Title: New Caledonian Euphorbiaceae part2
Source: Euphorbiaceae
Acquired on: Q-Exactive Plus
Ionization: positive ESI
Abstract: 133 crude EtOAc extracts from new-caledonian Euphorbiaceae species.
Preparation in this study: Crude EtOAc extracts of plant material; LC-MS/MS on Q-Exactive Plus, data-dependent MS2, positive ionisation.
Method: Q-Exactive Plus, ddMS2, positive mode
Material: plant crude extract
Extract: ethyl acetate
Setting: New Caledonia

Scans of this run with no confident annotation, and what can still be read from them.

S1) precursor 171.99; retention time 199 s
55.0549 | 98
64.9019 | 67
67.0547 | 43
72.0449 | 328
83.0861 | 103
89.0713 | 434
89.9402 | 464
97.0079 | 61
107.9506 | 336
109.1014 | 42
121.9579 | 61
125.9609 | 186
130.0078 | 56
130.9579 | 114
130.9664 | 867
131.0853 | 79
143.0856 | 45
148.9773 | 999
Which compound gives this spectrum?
Reads as inorganic or metal-containing ion. (p = 0.80)

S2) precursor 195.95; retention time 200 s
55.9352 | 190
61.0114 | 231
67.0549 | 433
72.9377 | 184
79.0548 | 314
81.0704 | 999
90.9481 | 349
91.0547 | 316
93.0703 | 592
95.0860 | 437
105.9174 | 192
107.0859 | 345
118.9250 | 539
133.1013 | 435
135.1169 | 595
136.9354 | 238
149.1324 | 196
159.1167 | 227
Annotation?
Likely iron adduct ion: FeC4H4N4S+. A better scan would help confirm this. (p = 0.95)

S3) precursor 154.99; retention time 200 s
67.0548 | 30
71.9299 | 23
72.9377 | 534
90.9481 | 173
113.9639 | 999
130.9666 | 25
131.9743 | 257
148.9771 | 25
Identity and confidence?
Reads as inorganic or metal-containing ion. (p = 0.80)

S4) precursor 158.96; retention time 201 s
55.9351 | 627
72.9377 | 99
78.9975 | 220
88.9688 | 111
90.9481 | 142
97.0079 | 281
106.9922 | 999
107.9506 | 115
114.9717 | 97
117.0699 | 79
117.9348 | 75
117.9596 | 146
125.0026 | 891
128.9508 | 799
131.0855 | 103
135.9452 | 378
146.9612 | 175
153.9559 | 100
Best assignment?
Reads as inorganic or metal-containing ion. (p = 0.80)

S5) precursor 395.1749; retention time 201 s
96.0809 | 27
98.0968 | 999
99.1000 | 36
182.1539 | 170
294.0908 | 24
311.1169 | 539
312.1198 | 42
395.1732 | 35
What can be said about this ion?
Small ions: 98.0968 C6H12N+. No confident formula. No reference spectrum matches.

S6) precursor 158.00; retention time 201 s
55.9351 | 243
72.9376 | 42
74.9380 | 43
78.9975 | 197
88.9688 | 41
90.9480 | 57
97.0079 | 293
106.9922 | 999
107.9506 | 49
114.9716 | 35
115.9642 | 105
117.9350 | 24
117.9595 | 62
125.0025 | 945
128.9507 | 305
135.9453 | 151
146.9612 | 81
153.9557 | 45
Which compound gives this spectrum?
Reads as inorganic or metal-containing ion. (p = 0.80)

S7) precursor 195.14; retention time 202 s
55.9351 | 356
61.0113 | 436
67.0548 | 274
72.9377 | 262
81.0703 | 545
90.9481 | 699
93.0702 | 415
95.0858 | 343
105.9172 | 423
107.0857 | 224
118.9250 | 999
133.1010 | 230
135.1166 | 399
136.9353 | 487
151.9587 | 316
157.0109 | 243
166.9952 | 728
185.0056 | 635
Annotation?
Small ions: 107.0857 C8H11+, 95.0858 C7H11+, 93.0702 C7H9+, 81.0703 C6H9+, 67.0548 C5H7+. No confident formula. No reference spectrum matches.

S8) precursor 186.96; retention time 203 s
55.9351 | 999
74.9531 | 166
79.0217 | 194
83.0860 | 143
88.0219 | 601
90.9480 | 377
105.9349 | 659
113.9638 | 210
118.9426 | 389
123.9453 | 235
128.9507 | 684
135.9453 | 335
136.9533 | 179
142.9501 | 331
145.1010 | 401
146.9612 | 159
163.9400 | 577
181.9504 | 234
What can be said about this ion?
Reads as inorganic or metal-containing ion. (p = 0.80)

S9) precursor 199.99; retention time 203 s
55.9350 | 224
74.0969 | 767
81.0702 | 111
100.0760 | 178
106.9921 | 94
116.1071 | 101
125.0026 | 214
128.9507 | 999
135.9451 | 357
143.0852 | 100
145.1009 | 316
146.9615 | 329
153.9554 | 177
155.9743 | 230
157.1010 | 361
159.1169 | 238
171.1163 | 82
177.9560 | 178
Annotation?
Likely iron adduct ion: FeC4H13O3Cl+. (p = 0.94)

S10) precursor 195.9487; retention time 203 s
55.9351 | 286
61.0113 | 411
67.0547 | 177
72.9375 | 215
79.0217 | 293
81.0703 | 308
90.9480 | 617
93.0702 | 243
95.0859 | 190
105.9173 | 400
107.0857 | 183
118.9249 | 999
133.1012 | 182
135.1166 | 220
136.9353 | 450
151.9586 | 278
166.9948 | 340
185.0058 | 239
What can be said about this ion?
Reads as inorganic or metal-containing ion. A better scan would help confirm this. (p = 0.78)

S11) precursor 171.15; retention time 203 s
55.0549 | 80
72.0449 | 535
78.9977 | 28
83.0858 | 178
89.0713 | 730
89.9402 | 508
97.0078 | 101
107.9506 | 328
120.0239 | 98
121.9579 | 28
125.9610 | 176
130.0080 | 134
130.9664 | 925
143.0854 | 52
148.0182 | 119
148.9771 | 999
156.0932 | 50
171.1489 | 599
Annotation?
Small ions: 89.0713 C3H9N2O+, 83.0858 C6H11+, 72.0449 C3H6NO+. No confident formula. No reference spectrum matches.

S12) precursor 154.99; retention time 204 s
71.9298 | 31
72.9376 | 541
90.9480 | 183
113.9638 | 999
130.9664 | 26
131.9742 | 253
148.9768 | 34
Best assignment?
Reads as inorganic or metal-containing ion. (p = 0.80)

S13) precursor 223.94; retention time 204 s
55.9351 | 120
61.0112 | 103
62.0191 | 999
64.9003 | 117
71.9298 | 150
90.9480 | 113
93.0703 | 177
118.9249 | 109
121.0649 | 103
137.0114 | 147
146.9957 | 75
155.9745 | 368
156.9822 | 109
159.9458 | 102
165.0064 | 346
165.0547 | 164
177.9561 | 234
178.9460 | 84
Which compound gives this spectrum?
No confident formula. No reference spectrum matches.

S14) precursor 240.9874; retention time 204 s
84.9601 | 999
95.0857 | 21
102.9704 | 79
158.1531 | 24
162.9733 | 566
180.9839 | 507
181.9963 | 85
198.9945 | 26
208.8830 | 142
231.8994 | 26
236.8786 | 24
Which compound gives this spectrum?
Reads as inorganic or metal-containing ion. (p = 0.80)

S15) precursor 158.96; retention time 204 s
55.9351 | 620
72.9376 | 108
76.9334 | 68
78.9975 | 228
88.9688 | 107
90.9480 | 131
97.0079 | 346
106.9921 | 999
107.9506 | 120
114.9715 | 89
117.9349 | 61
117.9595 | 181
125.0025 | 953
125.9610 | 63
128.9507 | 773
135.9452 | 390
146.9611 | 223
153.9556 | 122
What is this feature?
Reads as inorganic or metal-containing ion. (p = 0.80)

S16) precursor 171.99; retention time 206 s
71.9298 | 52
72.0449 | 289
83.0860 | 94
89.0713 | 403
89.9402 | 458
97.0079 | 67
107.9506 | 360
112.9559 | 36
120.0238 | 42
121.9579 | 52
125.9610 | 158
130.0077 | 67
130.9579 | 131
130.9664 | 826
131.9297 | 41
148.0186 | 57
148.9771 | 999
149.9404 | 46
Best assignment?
Reads as inorganic or metal-containing ion. (p = 0.80)

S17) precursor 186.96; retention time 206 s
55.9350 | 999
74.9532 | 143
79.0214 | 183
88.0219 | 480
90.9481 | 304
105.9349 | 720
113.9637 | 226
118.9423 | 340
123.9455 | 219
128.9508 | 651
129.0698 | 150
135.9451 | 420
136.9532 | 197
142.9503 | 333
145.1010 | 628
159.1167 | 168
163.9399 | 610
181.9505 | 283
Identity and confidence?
Reads as inorganic or metal-containing ion. (p = 0.80)

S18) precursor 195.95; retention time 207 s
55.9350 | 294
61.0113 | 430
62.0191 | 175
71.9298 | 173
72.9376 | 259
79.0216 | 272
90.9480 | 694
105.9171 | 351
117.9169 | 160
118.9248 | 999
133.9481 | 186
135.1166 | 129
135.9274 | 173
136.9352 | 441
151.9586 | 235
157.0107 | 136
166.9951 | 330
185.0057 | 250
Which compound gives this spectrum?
Reads as inorganic or metal-containing ion. (p = 0.80)

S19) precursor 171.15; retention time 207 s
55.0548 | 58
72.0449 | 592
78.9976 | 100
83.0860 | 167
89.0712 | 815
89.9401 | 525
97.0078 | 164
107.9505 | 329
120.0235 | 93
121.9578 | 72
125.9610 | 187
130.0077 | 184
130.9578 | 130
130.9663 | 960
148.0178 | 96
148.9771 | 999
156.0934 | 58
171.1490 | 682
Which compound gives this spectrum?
Small ions: 89.0712 C3H9N2O+, 83.0860 C6H11+, 72.0449 C3H6NO+, 55.0548 C4H7+. No confident formula. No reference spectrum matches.

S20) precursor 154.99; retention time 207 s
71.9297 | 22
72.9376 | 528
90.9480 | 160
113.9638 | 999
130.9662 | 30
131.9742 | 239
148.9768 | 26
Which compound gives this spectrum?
Reads as inorganic or metal-containing ion. (p = 0.80)

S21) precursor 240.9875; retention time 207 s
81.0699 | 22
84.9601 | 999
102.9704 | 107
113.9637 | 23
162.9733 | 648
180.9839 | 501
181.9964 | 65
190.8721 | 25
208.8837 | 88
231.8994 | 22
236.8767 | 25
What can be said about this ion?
Reads as inorganic or metal-containing ion. (p = 0.80)

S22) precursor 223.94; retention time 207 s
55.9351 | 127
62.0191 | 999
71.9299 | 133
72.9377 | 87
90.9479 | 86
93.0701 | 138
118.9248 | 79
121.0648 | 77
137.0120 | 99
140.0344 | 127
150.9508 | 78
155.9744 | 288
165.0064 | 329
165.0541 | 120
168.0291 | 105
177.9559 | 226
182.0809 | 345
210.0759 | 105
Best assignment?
No confident formula. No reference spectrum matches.

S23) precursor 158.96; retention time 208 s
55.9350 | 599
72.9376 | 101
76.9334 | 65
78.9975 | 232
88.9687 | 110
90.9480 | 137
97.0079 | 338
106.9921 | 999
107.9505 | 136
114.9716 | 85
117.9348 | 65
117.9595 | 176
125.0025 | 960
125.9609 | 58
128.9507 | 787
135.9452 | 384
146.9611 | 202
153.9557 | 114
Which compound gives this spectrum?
Reads as inorganic or metal-containing ion. (p = 0.80)

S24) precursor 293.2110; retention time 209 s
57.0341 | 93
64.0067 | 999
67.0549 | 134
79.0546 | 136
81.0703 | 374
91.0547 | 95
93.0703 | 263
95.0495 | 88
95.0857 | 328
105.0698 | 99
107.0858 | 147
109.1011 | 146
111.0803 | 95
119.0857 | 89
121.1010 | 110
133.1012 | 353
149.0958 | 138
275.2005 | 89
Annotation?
Small ions: 133.1012 C10H13+, 119.0857 C9H11+, 111.0803 C7H11O+, 109.1011 C8H13+, 107.0858 C8H11+, 105.0698 C8H9+, 95.0857 C7H11+, 95.0495 C6H7O+, 93.0703 C7H9+, 91.0547 C7H7+, 81.0703 C6H9+, 79.0546 C6H7+, 57.0341 C3H5O+. No confident formula. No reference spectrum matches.

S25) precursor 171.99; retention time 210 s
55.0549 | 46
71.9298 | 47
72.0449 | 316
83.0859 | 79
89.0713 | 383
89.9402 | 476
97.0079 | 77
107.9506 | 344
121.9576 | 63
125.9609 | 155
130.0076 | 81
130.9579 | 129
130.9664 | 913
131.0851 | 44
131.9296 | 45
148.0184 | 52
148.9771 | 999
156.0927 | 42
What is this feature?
Reads as inorganic or metal-containing ion. (p = 0.80)
